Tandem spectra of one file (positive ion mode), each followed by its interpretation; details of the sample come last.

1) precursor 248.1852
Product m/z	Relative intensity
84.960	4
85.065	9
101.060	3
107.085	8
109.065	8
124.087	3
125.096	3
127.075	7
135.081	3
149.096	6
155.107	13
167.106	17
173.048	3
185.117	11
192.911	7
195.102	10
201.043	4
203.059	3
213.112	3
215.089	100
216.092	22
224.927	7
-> Likely formula C12H22O4 ([M+NH4]+, ion C12H26NO4+). Much of the strong signal is not assigned to this ion. Retention time: 0.7 min.

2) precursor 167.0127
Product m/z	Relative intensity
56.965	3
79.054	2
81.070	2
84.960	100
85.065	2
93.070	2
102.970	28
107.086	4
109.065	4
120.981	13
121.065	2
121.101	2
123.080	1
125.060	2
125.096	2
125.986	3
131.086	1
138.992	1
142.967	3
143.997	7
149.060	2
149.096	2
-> Reads as inorganic or metal-containing ion. Retention time: 0.7 min.

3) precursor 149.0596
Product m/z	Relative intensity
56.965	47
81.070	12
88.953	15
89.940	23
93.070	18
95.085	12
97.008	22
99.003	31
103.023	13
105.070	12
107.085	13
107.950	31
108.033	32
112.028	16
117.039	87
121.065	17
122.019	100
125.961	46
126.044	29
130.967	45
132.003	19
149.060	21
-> Ion formula probably C9H9O2+. Much of the strong signal is not assigned to this ion. Retention time: 0.7 min.

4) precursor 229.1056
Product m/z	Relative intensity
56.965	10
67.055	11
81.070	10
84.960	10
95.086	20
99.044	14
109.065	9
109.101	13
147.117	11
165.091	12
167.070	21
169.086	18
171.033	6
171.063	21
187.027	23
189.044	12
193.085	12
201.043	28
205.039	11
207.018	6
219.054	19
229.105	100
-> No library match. No confident formula. Neutral losses: 2 H2O to 193.085, CH2O2 + H2O to 165.091. Small ions: 109.101 C8H13+, 109.065 C7H9O+, 95.086 C7H11+, 81.070 C6H9+, 67.055 C5H7+. Retention time: 0.7 min.

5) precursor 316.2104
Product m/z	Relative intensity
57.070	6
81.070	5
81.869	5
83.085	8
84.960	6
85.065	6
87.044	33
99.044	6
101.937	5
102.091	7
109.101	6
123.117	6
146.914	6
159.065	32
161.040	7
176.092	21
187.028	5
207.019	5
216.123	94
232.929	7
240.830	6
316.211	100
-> [M+H]+ of C16H29NO5; best candidate, uncertain: COC(=O)CCC(=O)OCCN1C(C)(C)CC(O)CC1(C)C. Retention time: 0.7 min.
Candidates for C16H29NO5 [M+H]+, with the chance of each: COC(=O)CCC(=O)OCCN1C(C)(C)CC(O)CC1(C)C (61%); C=C(CC(=O)OC)OOCCN1C(C)(C)CC(O)CC1(C)C (6%); COC(=O)CCC(=O)OCCN1C(C)(C)CCC(O)C1(C)C (3%); not listed (30%)

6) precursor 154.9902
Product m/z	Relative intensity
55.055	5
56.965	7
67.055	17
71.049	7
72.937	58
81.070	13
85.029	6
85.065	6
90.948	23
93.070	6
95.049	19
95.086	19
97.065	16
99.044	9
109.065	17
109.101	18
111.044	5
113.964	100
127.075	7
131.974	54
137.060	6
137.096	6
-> Reads as iron adduct ion (FeC4H7N2O+). Retention time: 0.7 min.

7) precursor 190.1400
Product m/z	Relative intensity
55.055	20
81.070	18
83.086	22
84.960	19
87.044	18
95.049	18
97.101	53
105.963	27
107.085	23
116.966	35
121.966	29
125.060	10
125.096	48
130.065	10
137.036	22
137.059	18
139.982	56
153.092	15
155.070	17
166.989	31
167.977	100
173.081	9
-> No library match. No confident formula. Retention time: 0.7 min.

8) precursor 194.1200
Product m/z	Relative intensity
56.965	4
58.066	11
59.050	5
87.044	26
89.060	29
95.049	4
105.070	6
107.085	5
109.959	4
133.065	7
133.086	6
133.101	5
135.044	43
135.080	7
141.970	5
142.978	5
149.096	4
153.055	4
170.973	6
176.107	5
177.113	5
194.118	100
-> Likely formula C11H15NO2 ([M+H]+, ion C11H16NO2+). Retention time: 0.7 min.

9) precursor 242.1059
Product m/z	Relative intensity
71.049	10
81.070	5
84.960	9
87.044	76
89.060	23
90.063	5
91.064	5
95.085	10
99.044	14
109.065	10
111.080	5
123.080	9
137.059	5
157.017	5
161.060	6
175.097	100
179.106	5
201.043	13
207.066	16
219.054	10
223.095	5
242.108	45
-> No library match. Tentative formulas, best first: C8H20NO5S+ 0.22. Small ions: 95.085 C7H11+, 89.060 C4H9O2+, 81.070 C6H9+, 71.049 C4H7O+. Retention time: 0.7 min.

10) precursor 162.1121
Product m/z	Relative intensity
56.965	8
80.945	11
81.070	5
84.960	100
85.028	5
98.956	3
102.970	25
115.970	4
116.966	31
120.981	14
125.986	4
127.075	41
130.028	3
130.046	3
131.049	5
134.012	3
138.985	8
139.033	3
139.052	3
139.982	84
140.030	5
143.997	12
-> Likely formula C7H12O3 ([M+NH4]+, ion C7H16NO3+). Much of the strong signal is not assigned to this ion. Retention time: 0.7 min.

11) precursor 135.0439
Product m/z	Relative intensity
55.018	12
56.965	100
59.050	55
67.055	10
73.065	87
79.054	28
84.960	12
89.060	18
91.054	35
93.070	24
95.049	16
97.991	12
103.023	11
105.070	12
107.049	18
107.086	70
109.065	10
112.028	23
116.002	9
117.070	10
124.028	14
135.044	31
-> Composition C8H7O2+; not identified further. Much of the strong signal is not assigned to this ion. Retention time: 0.7 min.

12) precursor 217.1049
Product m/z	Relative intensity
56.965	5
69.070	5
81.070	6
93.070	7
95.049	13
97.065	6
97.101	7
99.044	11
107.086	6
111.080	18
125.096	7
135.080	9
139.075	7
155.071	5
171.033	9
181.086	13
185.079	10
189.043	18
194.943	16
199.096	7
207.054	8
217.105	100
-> Ion formula probably C8H18NaO5+. This scan alone may not settle the call. Retention time: 0.7 min.

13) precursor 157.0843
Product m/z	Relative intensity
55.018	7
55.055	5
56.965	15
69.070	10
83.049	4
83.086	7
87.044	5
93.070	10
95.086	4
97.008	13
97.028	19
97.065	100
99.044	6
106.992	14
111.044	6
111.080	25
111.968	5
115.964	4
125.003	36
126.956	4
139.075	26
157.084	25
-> Ion formula probably C6H14NaO3+. This scan alone may not settle the call. Retention time: 0.7 min.

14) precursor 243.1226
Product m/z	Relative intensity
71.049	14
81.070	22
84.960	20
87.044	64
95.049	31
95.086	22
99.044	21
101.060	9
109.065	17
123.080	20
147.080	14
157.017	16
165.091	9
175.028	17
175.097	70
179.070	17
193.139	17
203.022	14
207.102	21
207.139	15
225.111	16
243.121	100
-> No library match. No confident formula. Neutral losses: H2O to 225.111, 2 H2O to 207.102, C6H10O5 to 81.070. Small ions: 109.065 C7H9O+, 95.086 C7H11+, 87.044 C4H7O2+, 81.070 C6H9+, 71.049 C4H7O+. Retention time: 0.7 min.

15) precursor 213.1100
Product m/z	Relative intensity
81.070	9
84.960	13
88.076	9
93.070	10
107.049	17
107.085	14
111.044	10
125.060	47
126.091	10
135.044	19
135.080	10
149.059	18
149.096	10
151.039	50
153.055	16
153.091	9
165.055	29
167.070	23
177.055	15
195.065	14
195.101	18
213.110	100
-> Ion formula probably C9H18NaO4+. This spectrum alone may not be enough to confirm it. Retention time: 0.7 min.

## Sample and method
Sample origin: Homo sapiens
Acquired on: Q Exactive
Preparation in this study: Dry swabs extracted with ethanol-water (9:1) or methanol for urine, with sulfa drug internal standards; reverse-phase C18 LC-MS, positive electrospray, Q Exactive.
Method: C18 positive ESI, Q Exactive
Clinical group: healthy
Extract: ethanol-water (9:1)
Material: anal region
Title: Amerindians UrbanizationGradient
